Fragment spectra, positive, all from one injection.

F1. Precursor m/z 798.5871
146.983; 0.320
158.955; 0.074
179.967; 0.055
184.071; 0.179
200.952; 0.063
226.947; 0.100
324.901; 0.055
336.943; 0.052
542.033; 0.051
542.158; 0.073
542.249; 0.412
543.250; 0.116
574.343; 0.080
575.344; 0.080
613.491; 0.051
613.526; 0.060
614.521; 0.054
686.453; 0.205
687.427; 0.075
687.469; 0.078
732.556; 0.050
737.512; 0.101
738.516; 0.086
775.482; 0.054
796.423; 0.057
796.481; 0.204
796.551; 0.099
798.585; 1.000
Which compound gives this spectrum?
Tentative composition C45H83NO8P+. The selected precursor is its M+2 isotope peak. Eluted at 9.7 min.

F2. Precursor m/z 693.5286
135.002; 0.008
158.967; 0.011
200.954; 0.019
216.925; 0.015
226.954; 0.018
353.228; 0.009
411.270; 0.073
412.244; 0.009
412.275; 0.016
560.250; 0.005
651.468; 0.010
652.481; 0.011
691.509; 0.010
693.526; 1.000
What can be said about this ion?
Likely inorganic or metal-containing ion. A better scan would help confirm this. Eluted at 9.4 min.

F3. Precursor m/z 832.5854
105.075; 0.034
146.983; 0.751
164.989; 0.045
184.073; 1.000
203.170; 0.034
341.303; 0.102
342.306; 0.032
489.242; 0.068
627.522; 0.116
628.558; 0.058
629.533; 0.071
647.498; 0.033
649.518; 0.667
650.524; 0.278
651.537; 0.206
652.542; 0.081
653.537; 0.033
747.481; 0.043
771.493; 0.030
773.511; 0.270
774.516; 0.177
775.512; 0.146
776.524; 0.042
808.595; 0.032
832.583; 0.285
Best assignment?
Tentative composition C46H84NNaO8P+. Class: Glycerophospholipids. Eluted at 8.7 min.
Assigned peaks: m/z 341.303 C21H41O3+ | m/z 773.511 C43H75NaO8P+ (loss of C3H9N) | m/z 776.524 C42H76NNaO8P+ (loss of C4H8) | m/z 832.583 C46H84NNaO8P+ precursor

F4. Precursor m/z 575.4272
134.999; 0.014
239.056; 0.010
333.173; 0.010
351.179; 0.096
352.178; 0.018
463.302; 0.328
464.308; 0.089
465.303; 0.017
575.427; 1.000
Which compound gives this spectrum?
Tentative composition C33H60NaO6+. A better scan would help confirm this. Eluted at 9.3 min.
Assigned peaks: m/z 351.179 C17H28NaO6+ | m/z 463.302 C25H44NaO6+ | m/z 575.427 C33H60NaO6+ precursor
Candidates for C33H60O6 [M+Na]+, with the chance of each: tris(2-ethylhexyl) cyclohexane-1,2,4-tricarboxylate, CCCCC(CC)COC(=O)C1CCC(C(=O)OCC(CC)CCCC)C(C(=O)OCC(CC)CCCC)C1 (0.09) | tris(2-ethylhexyl) cyclohexane-1,3,5-tricarboxylate, CCCCC(CC)COC(=O)C1CC(C(=O)OCC(CC)CCCC)CC(C(=O)OCC(CC)CCCC)C1 (0.04) | tris(6-methylheptyl) cyclohexane-1,2,4-tricarboxylate, CC(C)CCCCCOC(=O)C1CCC(C(=O)OCCCCCC(C)C)C(C(=O)OCCCCCC(C)C)C1 (0.04) | tris(6-methylheptyl) cyclohexane-1,3,5-tricarboxylate, CC(C)CCCCCOC(=O)C1CC(C(=O)OCCCCCC(C)C)CC(C(=O)OCCCCCC(C)C)C1 (0.03) | tris(2-ethylhexyl) cyclohexane-1,2,3-tricarboxylate, CCCCC(CC)COC(=O)C1CCCC(C(=O)OCC(CC)CCCC)C1C(=O)OCC(CC)CCCC (0.03) | other (0.77)

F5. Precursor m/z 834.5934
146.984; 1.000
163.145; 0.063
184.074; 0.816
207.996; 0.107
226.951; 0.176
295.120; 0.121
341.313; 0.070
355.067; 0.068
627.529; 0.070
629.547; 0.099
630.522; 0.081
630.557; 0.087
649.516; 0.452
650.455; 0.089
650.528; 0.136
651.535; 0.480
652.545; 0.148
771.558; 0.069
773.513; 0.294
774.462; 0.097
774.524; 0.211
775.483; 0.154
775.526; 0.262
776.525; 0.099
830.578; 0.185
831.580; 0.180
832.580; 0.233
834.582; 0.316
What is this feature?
Likely the lipid PC 40:6 (C48H84NO8P, [M+H]+). A better scan would help confirm this. Eluted at 9.0 min.
Assigned peaks: m/z 146.984 C4H4O4P+ | m/z 629.547 C41H73O4+ | m/z 630.522 C36H73NO5P+ | m/z 775.526 C45H76O8P+ (loss of C3H9N) | m/z 776.525 C44H75NO8P+ (loss of C4H10)

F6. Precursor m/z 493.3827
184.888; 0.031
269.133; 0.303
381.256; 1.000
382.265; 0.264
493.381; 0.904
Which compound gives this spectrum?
Tentative formulas, best first: C25H53N2O7+ (73% of fragment height). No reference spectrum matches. Eluted at 9.1 min.

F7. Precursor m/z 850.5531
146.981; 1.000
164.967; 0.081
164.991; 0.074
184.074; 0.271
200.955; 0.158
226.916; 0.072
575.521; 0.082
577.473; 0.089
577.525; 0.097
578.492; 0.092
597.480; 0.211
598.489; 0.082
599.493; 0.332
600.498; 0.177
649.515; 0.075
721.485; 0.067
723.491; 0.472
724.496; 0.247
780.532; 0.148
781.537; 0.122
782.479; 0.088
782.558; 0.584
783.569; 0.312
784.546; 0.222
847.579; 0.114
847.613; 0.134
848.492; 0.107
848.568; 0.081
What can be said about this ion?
Tentative composition C45H82NNaO10P+. This ion alone may not settle the call. Eluted at 8.9 min.
Assigned peaks: m/z 146.981 C2H5NaO4P+ | m/z 164.991 C2H7NaO5P+ | m/z 200.955 C4H3NaO6P+

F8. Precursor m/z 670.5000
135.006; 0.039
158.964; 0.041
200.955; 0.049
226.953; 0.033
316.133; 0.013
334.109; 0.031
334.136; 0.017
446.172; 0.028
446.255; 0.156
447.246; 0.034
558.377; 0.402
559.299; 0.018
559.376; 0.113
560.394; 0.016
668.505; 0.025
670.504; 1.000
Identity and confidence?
Tentative composition C39H69NNaO6+. This ion alone may not settle the call. Eluted at 9.3 min.
Assigned peaks: m/z 135.006 C5H4NaO3+ | m/z 558.377 C31H53NNaO6+ | m/z 670.504 C39H69NNaO6+ precursor

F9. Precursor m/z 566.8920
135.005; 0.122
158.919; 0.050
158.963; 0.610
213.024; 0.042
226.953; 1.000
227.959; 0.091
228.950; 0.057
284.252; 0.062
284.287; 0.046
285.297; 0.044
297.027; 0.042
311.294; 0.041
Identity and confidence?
Likely inorganic or metal-containing ion. Eluted at 9.7 min.

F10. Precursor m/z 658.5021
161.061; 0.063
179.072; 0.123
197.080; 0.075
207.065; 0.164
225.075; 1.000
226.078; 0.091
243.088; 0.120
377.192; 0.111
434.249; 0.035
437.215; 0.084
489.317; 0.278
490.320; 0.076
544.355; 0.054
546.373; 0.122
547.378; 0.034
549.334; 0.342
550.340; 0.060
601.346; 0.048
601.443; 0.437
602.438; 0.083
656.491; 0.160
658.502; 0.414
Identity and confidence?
Tentative composition C39H70NaO6+. Eluted at 9.2 min.

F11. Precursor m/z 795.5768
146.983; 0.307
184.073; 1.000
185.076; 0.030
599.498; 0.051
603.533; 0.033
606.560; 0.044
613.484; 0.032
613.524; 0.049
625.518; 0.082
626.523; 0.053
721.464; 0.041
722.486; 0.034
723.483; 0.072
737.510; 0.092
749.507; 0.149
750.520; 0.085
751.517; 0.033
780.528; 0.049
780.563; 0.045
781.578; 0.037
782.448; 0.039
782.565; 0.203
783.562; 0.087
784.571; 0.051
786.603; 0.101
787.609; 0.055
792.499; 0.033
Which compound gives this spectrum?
Tentative composition C45H81NO8P+. Eluted at 8.7 min.

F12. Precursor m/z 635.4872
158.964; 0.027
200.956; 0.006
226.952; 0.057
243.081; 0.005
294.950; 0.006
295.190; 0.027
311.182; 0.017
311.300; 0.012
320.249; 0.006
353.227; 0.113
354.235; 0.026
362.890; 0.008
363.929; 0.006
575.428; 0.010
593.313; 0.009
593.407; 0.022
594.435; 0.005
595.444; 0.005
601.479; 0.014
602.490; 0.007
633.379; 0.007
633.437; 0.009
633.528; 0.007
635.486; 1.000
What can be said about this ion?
C36H68NaO7+; most likely C36H68O7 as [M+Na]+. No structure assigned. A better scan would help confirm this. Eluted at 9.3 min.
Assigned peaks: m/z 353.227 C18H34NaO5+ | m/z 575.428 C33H60NaO6+ (loss of C3H8O) | m/z 635.486 C36H68NaO7+ precursor

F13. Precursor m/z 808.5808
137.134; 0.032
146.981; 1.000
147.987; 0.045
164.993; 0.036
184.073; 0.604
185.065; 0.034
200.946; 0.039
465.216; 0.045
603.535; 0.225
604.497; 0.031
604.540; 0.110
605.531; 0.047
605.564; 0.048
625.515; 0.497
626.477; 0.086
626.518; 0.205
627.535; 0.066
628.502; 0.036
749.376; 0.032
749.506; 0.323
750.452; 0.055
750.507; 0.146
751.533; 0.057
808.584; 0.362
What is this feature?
Composition C46H83NO8P+; not identified further. Class: Glycerophospholipids. A better scan would help confirm this. Eluted at 9.5 min.
Assigned peaks: m/z 603.535 C39H71O4+ | m/z 627.535 C41H71O4+ | m/z 749.506 C43H74O8P+ (loss of C3H9N) | m/z 751.533 C43H76O8P+ (loss of C3H7N) | m/z 808.584 C46H83NO8P+ precursor

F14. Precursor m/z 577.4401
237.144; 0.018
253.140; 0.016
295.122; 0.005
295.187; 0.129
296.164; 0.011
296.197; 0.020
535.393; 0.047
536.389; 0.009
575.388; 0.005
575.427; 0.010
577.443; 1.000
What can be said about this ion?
Tentative composition C35H61O6+. A better scan would help confirm this. Eluted at 9.1 min.
Assigned peaks: m/z 295.187 C17H27O4+ | m/z 535.393 C32H55O6+ (loss of C3H6) | m/z 577.443 C35H61O6+ precursor

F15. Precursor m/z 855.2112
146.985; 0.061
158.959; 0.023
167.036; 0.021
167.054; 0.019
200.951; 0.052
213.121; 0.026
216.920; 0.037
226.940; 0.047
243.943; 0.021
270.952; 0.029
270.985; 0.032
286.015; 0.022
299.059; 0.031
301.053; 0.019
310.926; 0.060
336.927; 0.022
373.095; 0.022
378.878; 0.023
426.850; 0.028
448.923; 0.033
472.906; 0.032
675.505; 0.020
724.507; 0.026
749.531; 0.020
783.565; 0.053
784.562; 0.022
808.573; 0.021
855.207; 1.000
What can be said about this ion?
Tentative composition C42H40NaO18+. A better scan would help confirm this. Eluted at 9.3 min.

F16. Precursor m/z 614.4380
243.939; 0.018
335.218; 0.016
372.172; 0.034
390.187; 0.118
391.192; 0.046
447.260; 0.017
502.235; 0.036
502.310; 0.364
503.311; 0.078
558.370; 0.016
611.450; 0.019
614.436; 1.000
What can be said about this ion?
Tentative composition C35H61NNaO6+. This ion alone may not settle the call. Eluted at 8.8 min.
Assigned peaks: m/z 390.187 C19H29NNaO6+ | m/z 502.310 C27H45NNaO6+ | m/z 614.436 C35H61NNaO6+ precursor

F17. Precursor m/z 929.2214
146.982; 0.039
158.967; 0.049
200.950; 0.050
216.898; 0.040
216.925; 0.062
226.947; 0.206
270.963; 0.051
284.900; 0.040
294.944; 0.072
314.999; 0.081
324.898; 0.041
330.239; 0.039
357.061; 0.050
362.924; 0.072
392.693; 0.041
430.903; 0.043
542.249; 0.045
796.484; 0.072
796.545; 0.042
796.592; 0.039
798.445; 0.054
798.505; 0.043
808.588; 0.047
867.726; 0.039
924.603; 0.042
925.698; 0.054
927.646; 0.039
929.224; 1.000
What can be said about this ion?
Likely siloxane background ion. A better scan would help confirm this. Eluted at 9.7 min.

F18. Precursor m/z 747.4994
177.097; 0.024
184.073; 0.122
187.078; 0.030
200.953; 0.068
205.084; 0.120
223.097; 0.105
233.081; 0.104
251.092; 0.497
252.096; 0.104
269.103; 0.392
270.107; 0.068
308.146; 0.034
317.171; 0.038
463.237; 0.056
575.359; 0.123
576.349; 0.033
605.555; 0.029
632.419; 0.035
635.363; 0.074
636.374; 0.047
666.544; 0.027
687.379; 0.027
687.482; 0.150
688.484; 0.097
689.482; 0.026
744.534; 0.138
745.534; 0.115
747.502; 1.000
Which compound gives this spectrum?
Tentative composition C43H71O10+. A better scan would help confirm this. Eluted at 9.1 min.
Assigned peaks: m/z 205.084 C12H13O3+ | m/z 223.097 C12H15O4+ | m/z 233.081 C13H13O4+ | m/z 251.092 C13H15O5+ | m/z 269.103 C13H17O6+ | m/z 317.171 C19H25O4+ | m/z 575.359 C33H51O8+ | m/z 687.482 C41H67O8+ (loss of C2H4O2) | m/z 747.502 C43H71O10+ precursor

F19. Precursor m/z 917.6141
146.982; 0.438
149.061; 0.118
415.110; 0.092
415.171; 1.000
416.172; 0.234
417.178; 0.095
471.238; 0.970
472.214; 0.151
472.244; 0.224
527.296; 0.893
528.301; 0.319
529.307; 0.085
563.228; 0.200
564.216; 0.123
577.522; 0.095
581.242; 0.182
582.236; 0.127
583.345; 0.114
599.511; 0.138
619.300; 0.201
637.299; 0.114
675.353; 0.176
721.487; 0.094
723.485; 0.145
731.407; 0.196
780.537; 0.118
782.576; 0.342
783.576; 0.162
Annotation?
Tentatively CC(C)(C)c1cc(CCC(=O)OCC(CO)(COC(=O)CCc2cc(C(C)(C)C)c(O)c(C(C)(C)C)c2)COC(=O)CCc2cc(C(C)(C)C)c(O)c(C(C)(C)C)c2)cc(C(C)(C)C)c1O (C56H84O10, [M+H]+). A better scan would help confirm this. Eluted at 8.6 min.
Assigned peaks: m/z 149.061 C9H9O2+ | m/z 471.238 C27H35O7+ | m/z 527.296 C31H43O7+ | m/z 563.228 C32H35O9+ | m/z 577.522 C37H69O4+ | m/z 581.242 C32H37O10+ | m/z 637.299 C36H45O10+ | m/z 675.353 C40H51O9+ | m/z 721.487 C41H69O10+ | m/z 723.485 C44H67O8+ | m/z 731.407 C44H59O9+
Candidates for C56H84O10 [M+H]+, with the chance of each: CC(C)(C)c1cc(CCC(=O)OCC(CO)(COC(=O)CCc2cc(C(C)(C)C)c(O)c(C(C)(C)C)c2)COC(=O)CCc2cc(C(C)(C)C)c(O)c(C(C)(C)C)c2)cc(C(C)(C)C)c1O (0.68) | other (0.32)

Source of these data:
Source given for the study: animalia
MS platform: maXis
Preparation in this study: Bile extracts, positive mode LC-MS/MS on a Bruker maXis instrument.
Material: bile
Method: positive mode LC-MS/MS, maXis
Dataset: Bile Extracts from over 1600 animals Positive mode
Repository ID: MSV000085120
